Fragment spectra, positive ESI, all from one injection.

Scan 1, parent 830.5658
55.055 20
56.050 31
67.055 62 C5H7+
69.070 26
70.066 127 C4H8N+
71.073 25
72.081 112 C4H10N+
74.060 36
79.055 32
81.070 28
83.086 24
84.045 141 C4H6NO+
84.081 79 C5H10N+
86.097 655 C5H12N+
91.054 57 C7H7+
93.070 28
95.086 77 C7H11+
101.071 35
110.071 33
119.086 21
120.081 24
129.102 89
146.982 999 C2H5NaO4P+
184.074 191
647.501 236
648.498 34
771.495 83 C43H73NaO8P+ loss of C3H9N
830.568 23 C46H82NNaO8P+ precursor
Call: Likely formula C46H82NO8P ([M+Na]+, ion C46H82NNaO8P+). Class: Glycerophospholipids. This scan alone may not settle the call. Retention 2.2 min.

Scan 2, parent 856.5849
57.070 78 C4H9+
67.055 63 C5H7+
71.073 76
71.086 60 C5H11+
79.055 54 C6H7+
81.070 114 C6H9+
83.086 58 C6H11+
86.097 797 C5H12N+
91.054 66 C7H7+
93.070 28
95.086 74 C7H11+
105.070 20
107.086 24
109.101 26
117.070 21
119.085 25
125.000 55
146.982 999 C2H5NaO4P+
184.074 546
185.077 72
283.019 22
673.519 227
674.521 58
797.503 61
Call: Likely formula C48H84NO8P ([M+Na]+, ion C48H84NNaO8P+). Retention 2.3 min.

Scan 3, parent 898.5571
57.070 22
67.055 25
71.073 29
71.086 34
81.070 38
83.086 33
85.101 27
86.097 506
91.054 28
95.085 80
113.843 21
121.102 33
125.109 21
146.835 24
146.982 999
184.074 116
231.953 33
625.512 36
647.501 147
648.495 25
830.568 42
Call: Not annotated. Retention 2.4 min.
